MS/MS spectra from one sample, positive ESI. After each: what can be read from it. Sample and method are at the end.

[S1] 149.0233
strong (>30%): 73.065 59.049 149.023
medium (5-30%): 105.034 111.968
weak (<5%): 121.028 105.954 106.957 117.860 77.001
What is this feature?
Composition C8H5O3+; not identified further. This scan alone may not settle the call. Some main peaks are unassigned, so the spectrum may be mixed. Observed at 12.5 min.

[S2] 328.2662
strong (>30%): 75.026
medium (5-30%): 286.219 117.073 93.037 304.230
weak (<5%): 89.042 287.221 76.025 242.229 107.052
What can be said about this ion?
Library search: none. Candidate ion formulas, none certain: C19H38NOS+ (70% of fragment height). Losses from the precursor: C3H6 to 286.219. Observed at 12.5 min.

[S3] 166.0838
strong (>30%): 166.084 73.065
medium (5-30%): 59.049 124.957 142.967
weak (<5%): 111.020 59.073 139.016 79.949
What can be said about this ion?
Best ion formula, uncertain: C7H13NNaO2+. Another ion of the same compound would help confirm this. Observed at 12.5 min.
Peak assignments: m/z 166.084 precursor; m/z 73.065 C4H9O+; m/z 59.049 C3H7O+

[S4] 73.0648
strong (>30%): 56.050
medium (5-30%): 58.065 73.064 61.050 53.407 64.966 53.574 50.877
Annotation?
Best ion formula, uncertain: C4H9O+. Some main peaks are unassigned, so the spectrum may be mixed. Observed at 12.5 min.

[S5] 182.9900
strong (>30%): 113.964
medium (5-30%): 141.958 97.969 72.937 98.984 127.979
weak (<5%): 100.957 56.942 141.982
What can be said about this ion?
Likely inorganic or metal-containing ion. Observed at 12.5 min.

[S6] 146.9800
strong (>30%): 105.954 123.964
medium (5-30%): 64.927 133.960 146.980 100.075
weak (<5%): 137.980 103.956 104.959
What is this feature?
Likely inorganic or metal-containing ion. This scan alone may not settle the call. Observed at 12.5 min.

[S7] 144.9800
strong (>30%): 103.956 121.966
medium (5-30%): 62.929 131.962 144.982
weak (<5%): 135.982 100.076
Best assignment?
Likely inorganic or metal-containing ion. Observed at 12.5 min.

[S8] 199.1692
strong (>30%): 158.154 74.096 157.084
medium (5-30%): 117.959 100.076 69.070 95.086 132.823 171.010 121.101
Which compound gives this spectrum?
Likely formula C12H22O2 ([M+H]+, ion C12H23O2+). Some main peaks are unassigned, so the spectrum may be mixed. Observed at 12.6 min.

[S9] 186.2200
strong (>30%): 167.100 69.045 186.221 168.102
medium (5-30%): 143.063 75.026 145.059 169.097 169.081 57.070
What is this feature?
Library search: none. Formula: undetermined. Low-mass fragments fit 57.070 C4H9+. Observed at 12.6 min.

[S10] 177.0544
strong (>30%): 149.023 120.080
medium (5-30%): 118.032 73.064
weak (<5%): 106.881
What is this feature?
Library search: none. Formula: undetermined. Losses from the precursor: C2H4 to 149.023. Observed at 12.6 min.

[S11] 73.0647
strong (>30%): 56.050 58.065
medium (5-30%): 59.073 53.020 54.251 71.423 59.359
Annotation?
Best ion formula, uncertain: C4H9O+. Some main peaks are unassigned, so the spectrum may be mixed. Observed at 12.7 min.

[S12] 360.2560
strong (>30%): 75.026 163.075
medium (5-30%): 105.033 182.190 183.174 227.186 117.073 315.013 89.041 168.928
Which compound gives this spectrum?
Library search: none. Candidate ion formulas, none certain: C19H38NO3S+ (68% of fragment height). The first would be C19H37NO3S as [M+H]+. Under C19H38NO3S+: peaks explained: 183.174 C12H23O+, 182.190 C12H24N+, 163.075 C10H11O2+, 117.073 C6H13S+, 105.033 C7H5O+, 89.041 C4H9S+, 75.026 C3H7S+. Observed at 12.7 min.

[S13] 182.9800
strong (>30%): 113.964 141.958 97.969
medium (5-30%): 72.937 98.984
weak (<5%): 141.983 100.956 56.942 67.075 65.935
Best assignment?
Likely inorganic or metal-containing ion. Observed at 12.7 min.

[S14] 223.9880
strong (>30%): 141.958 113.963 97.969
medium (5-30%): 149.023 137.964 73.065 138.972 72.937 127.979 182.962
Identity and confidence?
Likely inorganic or metal-containing ion. Observed at 12.7 min.

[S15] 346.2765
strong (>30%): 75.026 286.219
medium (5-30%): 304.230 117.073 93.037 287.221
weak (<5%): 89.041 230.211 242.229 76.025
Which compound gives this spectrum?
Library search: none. Candidate ion formulas, none certain: C19H40NO2S+ (82% of fragment height). Losses from the precursor: C3H6 to 304.230. Observed at 12.7 min.

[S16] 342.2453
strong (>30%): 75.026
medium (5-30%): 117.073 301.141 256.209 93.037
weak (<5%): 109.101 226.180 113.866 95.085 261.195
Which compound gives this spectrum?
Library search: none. Candidate ion formulas, none certain: C19H36NO2S+ (70% of fragment height). The first would be C19H35NO2S as [M+H]+. Under C19H36NO2S+: assigned ions: 256.209 C15H30NS+, 226.180 C13H24NO2+, 117.073 C6H13S+, 109.101 C8H13+, 93.037 C3H9OS+, 75.026 C3H7S+. Observed at 12.7 min.

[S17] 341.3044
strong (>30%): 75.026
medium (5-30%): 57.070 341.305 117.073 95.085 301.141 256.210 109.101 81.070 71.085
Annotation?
Composition C21H41O3+; not identified further. This scan alone may not settle the call. Some main peaks are unassigned, so the spectrum may be mixed. Observed at 12.8 min.

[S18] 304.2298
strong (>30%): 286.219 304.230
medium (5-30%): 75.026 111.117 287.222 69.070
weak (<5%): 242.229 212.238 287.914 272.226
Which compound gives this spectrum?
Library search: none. Candidate ion formulas, none certain: C16H34NO2S+ (68% of fragment height). Losses from the precursor: H2O to 286.219. Low-mass fragments fit 111.117 C8H15+, 69.070 C5H9+. Observed at 12.8 min.

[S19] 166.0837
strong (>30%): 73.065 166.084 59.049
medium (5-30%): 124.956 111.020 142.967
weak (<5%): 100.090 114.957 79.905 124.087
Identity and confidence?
Best ion formula, uncertain: C7H13NNaO2+. Another ion of the same compound would help confirm this. Observed at 12.8 min.
Peak assignments: m/z 166.084 precursor; m/z 73.065 C4H9O+; m/z 59.049 C3H7O+

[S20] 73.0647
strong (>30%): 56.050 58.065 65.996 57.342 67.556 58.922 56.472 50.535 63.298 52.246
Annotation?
Likely formula C4H8O ([M+H]+, ion C4H9O+). Some main peaks are unassigned, so the spectrum may be mixed. Observed at 12.9 min.

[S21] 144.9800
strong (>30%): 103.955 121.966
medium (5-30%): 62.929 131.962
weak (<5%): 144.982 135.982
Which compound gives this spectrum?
Likely inorganic or metal-containing ion. Observed at 12.9 min.

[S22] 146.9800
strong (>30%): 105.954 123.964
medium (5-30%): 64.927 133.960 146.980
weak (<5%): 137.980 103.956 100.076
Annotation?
Likely inorganic or metal-containing ion. Observed at 12.9 min.

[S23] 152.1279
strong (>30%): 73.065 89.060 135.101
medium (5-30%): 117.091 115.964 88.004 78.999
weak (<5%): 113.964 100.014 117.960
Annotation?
Tentatively 2-(2-Ethoxyethoxy)ethanol, CCOCCOCCO (C6H14O3, [M+NH4]+). Likely class: Organooxygen compounds. Observed at 12.9 min.
Chance of each structure for C6H14O3 [M+NH4]+: 58% 2-(2-Ethoxyethoxy)ethanol, CCOCCOCCO; 42% not listed
Peak assignments: m/z 135.101 C6H15O3+; m/z 117.091 C6H13O2+; m/z 89.060 C4H9O2+; m/z 73.065 C4H9O+

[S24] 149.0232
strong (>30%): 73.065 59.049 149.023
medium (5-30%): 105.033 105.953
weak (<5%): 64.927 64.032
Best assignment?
Composition C8H5O3+; not identified further. This scan alone may not settle the call. Some main peaks are unassigned, so the spectrum may be mixed. Observed at 13.0 min.

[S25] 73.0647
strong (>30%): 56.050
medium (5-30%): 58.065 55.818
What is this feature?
Best ion formula, uncertain: C4H9O+. Possibly formed in the source. Some main peaks are unassigned, so the spectrum may be mixed. Observed at 13.0 min.

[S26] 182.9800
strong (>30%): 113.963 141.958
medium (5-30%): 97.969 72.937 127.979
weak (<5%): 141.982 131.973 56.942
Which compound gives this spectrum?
Likely inorganic or metal-containing ion. Observed at 13.1 min.

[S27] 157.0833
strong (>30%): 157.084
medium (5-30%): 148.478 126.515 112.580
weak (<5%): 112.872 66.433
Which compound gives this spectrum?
Composition C6H14NaO3+; not identified further. Another ion of the same compound would help confirm this. Observed at 13.1 min.

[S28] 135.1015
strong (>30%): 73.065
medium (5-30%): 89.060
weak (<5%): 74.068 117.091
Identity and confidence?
Likely 2-(2-Ethoxyethoxy)ethanol, CCOCCOCCO (C6H14O3, [M+H]+). Likely class: Organooxygen compounds. Observed at 13.1 min.
Chance of each structure for C6H14O3 [M+H]+: 80% 2-(2-Ethoxyethoxy)ethanol, CCOCCOCCO; 20% not listed
Peak assignments: m/z 89.060 C4H9O2+; m/z 73.065 C4H9O+

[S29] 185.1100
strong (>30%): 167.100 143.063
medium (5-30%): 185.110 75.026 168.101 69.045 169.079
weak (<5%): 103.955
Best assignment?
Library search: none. Formula: undetermined. Losses from the precursor: H2O to 167.100, C3H6 to 143.063. Low-mass fragments fit 69.045 C3H5N2+. Observed at 13.2 min.

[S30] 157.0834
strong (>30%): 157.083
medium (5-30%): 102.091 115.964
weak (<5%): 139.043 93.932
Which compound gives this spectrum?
Best ion formula, uncertain: C6H14NaO3+. Another ion of the same compound would help confirm this. Observed at 13.2 min.

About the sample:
Organisms in the study include: Bacteria, Fungi
MS platform: Q Exactive Plus
Material: wood shavings extract
Extract: 50% methanol soak
Method: reverse phase LC-MS/MS, Q Exactive Plus
Title: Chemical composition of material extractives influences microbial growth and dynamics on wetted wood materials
Keywords: metabolomics, built environment, wood
